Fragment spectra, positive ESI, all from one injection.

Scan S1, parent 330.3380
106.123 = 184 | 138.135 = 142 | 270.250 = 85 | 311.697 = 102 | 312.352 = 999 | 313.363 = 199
Tentative composition C20H44NO2+. Much of the strong signal is not assigned to this ion. Elutes at 1718 s.

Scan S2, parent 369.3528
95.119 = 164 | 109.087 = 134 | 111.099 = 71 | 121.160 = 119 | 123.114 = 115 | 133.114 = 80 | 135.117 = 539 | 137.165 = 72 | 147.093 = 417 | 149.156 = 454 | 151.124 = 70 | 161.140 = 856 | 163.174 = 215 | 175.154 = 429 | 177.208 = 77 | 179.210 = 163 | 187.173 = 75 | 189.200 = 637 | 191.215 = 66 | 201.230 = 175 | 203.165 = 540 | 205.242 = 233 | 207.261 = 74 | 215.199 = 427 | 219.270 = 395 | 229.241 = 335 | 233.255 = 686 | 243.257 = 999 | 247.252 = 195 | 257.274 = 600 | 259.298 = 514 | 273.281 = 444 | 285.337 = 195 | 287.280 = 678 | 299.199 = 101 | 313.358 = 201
Composition C27H45+; not identified further. This scan alone may not settle the call. Much of the strong signal is not assigned to this ion. Elutes at 1714 s.

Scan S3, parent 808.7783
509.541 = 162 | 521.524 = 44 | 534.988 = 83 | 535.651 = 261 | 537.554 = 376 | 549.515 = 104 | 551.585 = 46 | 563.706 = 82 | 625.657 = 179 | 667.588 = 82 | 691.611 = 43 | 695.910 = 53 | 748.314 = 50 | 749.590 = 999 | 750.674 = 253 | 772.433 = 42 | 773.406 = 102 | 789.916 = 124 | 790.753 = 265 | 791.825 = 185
Tentative composition C51H102NO5+. This scan alone may not settle the call. Much of the strong signal is not assigned to this ion. Elutes at 1714 s.

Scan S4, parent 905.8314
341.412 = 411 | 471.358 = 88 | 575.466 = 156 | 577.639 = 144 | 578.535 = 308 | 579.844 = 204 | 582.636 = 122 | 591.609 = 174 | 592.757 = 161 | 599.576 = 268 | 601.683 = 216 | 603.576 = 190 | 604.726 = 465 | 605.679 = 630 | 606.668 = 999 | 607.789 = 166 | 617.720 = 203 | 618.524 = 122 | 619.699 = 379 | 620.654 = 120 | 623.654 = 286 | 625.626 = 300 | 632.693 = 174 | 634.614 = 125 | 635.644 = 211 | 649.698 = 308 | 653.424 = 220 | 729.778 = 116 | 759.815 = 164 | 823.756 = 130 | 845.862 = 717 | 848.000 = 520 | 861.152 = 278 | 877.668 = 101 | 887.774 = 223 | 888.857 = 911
Tentative composition C56H109N2O6+. This ion alone may not settle the call. Elutes at 1711 s.

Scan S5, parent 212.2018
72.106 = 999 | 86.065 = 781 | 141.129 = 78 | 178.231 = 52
Tentative composition C13H26NO+. This scan alone may not settle the call. Much of the strong signal is not assigned to this ion. Elutes at 1702 s.

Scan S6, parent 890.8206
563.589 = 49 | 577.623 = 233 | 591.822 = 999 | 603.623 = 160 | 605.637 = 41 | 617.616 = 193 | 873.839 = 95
Tentative composition C56H108NO6+. Elutes at 1704 s.

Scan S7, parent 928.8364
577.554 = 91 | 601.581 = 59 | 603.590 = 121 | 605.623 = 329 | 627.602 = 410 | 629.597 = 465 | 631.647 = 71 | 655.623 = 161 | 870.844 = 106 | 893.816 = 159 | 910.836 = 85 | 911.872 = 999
Composition C59H110NO6+; not identified further. This scan alone may not settle the call. Elutes at 1704 s.

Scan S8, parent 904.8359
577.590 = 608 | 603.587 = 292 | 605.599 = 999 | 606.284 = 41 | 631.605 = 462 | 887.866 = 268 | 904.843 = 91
Tentative composition C57H110NO6+. This scan alone may not settle the call. Elutes at 1716 s.

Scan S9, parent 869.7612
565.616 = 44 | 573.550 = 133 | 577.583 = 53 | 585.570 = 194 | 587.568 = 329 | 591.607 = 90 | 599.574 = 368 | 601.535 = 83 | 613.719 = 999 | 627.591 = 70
Tentative composition C56H101O6+. This scan alone may not settle the call. Elutes at 1707 s.

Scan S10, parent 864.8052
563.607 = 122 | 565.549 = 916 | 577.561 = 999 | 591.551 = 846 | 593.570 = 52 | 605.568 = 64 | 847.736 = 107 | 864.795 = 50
Composition C54H106NO6+; not identified further. This scan alone may not settle the call. Elutes at 1703 s.

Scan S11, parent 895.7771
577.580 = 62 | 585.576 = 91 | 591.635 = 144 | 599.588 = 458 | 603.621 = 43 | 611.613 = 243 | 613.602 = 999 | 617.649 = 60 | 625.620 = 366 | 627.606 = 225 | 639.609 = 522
Composition C56H104NaO6+; not identified further. This scan alone may not settle the call. Elutes at 1708 s.

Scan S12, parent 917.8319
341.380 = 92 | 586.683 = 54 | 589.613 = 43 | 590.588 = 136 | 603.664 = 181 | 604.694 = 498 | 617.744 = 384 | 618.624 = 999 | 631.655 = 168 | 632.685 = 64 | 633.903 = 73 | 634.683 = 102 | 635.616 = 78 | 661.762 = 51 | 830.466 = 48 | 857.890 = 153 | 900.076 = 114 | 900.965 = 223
Tentative composition C57H109N2O6+. This ion alone may not settle the call. Elutes at 1702 s.

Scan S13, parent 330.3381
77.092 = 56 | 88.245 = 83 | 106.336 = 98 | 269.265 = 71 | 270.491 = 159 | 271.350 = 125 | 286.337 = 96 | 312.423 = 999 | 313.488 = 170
Composition C20H44NO2+; not identified further. Much of the strong signal is not assigned to this ion. Elutes at 1701 s.

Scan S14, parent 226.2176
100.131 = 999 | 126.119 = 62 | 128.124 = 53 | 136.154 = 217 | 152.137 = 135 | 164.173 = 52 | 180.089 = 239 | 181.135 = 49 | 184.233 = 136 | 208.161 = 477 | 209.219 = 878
Tentative composition C14H28NO+. This scan alone may not settle the call. Much of the strong signal is not assigned to this ion. Elutes at 1713 s.

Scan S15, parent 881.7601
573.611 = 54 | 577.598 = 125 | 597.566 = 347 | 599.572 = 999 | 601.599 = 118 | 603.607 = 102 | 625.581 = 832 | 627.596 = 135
Composition C55H102NaO6+; not identified further. This scan alone may not settle the call. Elutes at 1700 s.

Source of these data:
Species: Homo sapiens
Mass spectrometer: LTQ Orbitrap Velos
Time: 48 h
Material: cells
Treatment: viral protein NSP12 plasmid
Strain: HEK293T
Study: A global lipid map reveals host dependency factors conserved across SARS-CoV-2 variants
